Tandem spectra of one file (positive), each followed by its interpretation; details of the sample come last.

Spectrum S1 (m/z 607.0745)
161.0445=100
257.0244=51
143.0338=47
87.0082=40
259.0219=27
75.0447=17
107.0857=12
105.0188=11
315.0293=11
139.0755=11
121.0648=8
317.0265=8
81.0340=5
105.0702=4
Small ions: 121.0648 C8H9O+, 107.0857 C8H11+, 105.0188 C3H5O4+, 87.0082 C3H3O3+, 75.0447 C3H7O2+. No confident formula. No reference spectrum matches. RT = 8.3 min

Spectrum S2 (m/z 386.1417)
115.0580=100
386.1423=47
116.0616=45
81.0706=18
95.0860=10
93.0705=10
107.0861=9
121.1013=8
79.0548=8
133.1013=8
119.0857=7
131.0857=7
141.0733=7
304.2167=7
Small ions: 131.0857 C10H11+, 119.0857 C9H11+, 107.0861 C8H11+, 95.0860 C7H11+, 93.0705 C7H9+, 81.0706 C6H9+, 79.0548 C6H7+. No confident formula. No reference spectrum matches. RT = 8.7 min

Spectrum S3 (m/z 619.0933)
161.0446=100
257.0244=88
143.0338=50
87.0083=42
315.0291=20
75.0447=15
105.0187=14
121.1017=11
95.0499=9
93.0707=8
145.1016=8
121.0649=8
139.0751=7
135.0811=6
Small ions: 135.0811 C9H11O+, 121.0649 C8H9O+, 105.0187 C3H5O4+, 95.0499 C6H7O+, 87.0083 C3H3O3+, 75.0447 C3H7O2+. No confident formula. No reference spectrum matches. RT = 8.8 min

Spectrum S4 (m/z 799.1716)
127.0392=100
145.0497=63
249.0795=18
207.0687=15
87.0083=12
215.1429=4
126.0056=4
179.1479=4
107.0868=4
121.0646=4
Small ions: 145.0497 C6H9O4+, 127.0392 C6H7O3+, 87.0083 C3H3O3+. No confident formula. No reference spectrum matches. RT = 8.8 min

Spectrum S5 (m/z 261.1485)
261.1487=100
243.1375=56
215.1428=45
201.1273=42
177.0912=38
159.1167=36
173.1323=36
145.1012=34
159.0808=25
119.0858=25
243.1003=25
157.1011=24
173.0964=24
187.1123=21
Ion formula C16H21O3+; adduct and structure open. RT = 9.0 min.
Fragment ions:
119.0858 C9H11+ (C7H10O3 lost)
159.0808 C11H11O+ (C5H10O2 lost)
159.1167 C12H15+ (C4H6O3 lost)
173.0964 C12H13O+ (C4H8O2 lost)
173.1323 C13H17+ (C3H4O3 lost)
177.0912 C11H13O2+ (C5H8O lost)
187.1123 C13H15O+ (C3H6O2 lost)
201.1273 C14H17O+ (C2H4O2 lost)
215.1428 C15H19O+ (CH2O2 lost)
261.1487 C16H21O3+ (precursor)

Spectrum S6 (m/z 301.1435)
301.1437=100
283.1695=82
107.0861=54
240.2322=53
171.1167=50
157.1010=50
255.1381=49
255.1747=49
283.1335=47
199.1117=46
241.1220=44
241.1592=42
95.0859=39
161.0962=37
Ion formula C18H21O4+; adduct and structure open. RT = 9.2 min.
Fragment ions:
95.0859 C7H11+
107.0861 C8H11+ (C10H10O4 lost)
171.1167 C13H15+ (C5H6O4 lost)
199.1117 C14H15O+ (C4H6O3 lost)
255.1381 C17H19O2+ (CH2O2 lost)
283.1335 C18H19O3+ (H2O lost)
301.1437 C18H21O4+ (precursor)

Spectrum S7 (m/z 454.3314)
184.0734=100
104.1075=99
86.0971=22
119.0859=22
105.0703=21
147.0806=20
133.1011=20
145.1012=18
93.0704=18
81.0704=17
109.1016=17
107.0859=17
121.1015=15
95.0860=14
Small ions: 147.0806 C10H11O+, 119.0859 C9H11+, 109.1016 C8H13+, 107.0859 C8H11+, 105.0703 C8H9+, 104.1075 C5H14NO+, 95.0860 C7H11+, 93.0704 C7H9+, 86.0971 C5H12N+, 81.0704 C6H9+. Commonly read as 104.1075 (choline), though other structures fit. No confident formula. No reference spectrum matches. RT = 9.4 min

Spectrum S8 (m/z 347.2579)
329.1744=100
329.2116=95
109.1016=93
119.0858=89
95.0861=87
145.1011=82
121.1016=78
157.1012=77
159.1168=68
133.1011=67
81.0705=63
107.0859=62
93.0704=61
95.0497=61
Likely formula C22H34O3 ([M+H]+, ion C22H35O3+). RT = 9.9 min.
Fragment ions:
81.0705 C6H9+
93.0704 C7H9+
95.0497 C6H7O+
95.0861 C7H11+
107.0859 C8H11+
109.1016 C8H13+
119.0858 C9H11+
159.1168 C12H15+ (C10H20O3 lost)

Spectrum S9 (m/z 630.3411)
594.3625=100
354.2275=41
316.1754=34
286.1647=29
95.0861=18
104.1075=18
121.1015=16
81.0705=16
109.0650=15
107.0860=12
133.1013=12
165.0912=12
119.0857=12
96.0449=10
Small ions: 119.0857 C9H11+, 109.0650 C7H9O+, 107.0860 C8H11+, 104.1075 C5H14NO+, 96.0449 C5H6NO+, 95.0861 C7H11+, 81.0705 C6H9+. Commonly read as 104.1075 (choline), though other structures fit. No confident formula. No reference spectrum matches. RT = 10.0 min

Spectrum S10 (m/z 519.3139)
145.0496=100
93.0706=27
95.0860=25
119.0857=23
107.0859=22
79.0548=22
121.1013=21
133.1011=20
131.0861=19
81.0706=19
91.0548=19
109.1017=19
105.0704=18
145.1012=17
Ranked ion formulas (unconfirmed): C30H47O5S+ (95% of fragment height). Assuming C30H47O5S+: assigned ions: 145.0496 C6H9O4+, 131.0861 C10H11+, 119.0857 C9H11+, 109.1017 C8H13+, 107.0859 C8H11+, 105.0704 C8H9+, 95.0860 C7H11+, 93.0706 C7H9+, 91.0548 C7H7+, 81.0706 C6H9+, 79.0548 C6H7+. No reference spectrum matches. RT = 10.1 min

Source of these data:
Source given for the study: environmental samples
Instrument: Q Exactive
Preparation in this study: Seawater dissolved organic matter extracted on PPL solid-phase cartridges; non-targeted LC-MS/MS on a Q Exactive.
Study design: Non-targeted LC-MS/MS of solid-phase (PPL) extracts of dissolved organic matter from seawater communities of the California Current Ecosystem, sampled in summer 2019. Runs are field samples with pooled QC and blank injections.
Extract: PPL solid-phase extraction
Setting: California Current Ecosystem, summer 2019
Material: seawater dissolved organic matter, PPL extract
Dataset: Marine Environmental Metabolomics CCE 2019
